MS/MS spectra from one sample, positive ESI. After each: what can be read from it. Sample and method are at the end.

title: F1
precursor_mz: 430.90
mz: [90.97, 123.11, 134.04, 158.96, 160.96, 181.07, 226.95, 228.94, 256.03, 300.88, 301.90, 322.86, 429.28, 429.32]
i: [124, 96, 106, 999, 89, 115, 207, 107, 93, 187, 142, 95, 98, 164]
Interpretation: Reads as inorganic or metal-containing ion. Estimated probability 0.65. Retention 9.9 min.

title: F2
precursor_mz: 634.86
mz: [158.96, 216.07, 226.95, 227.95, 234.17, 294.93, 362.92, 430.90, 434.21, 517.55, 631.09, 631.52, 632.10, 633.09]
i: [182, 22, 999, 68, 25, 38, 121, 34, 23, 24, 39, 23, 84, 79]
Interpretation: Reads as inorganic or metal-containing ion. Estimated probability 0.80. Retention 11.6 min.

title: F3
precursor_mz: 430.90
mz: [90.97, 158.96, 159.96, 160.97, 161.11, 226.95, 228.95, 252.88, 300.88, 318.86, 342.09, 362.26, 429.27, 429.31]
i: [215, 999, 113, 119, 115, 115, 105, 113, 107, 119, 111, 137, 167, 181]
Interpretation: Reads as inorganic or metal-containing ion. This scan alone may not settle the call. Estimated probability 0.70. Retention 10.1 min.

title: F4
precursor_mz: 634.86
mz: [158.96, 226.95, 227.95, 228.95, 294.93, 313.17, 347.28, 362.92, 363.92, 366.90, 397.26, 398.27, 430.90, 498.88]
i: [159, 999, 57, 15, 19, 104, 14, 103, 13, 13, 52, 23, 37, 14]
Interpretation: Reads as inorganic or metal-containing ion. Estimated probability 0.80. Retention 13.1 min.

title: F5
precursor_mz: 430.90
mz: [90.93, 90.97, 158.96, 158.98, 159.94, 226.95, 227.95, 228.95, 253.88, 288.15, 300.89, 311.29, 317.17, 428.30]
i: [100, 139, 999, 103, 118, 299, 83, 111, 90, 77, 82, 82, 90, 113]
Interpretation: Reads as inorganic or metal-containing ion. Estimated probability 0.65. Retention 10.9 min.

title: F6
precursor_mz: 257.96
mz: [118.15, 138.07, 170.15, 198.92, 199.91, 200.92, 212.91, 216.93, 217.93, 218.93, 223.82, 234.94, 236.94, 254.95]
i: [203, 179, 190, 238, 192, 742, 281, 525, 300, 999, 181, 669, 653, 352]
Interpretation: Reads as inorganic or metal-containing ion. Estimated probability 0.65. Retention 13.8 min.

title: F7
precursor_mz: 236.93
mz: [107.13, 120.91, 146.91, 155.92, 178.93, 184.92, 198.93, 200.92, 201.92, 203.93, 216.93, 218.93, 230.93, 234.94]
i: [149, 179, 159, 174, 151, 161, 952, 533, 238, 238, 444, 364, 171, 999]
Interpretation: Reads as inorganic or metal-containing ion. Estimated probability 0.65. Retention 1.0 min.

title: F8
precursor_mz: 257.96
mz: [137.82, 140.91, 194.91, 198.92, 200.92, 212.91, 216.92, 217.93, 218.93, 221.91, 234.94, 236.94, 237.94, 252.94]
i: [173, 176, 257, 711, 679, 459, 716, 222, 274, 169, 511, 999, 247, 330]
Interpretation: Reads as inorganic or metal-containing ion. Estimated probability 0.65. Retention 13.7 min.

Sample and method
Species: Pseudomonas aeruginosa
Instrument: maXis
Study design: Crude extracts of Pseudomonas aeruginosa clinical isolates were profiled by LC-MS, with PAO1 reference strain runs and blanks included.
Extract: crude extract
Method: maXis
Strain: clinical isolate
Title: Pseudomonas aeruginosa clinic isolates crude extraction Dataset
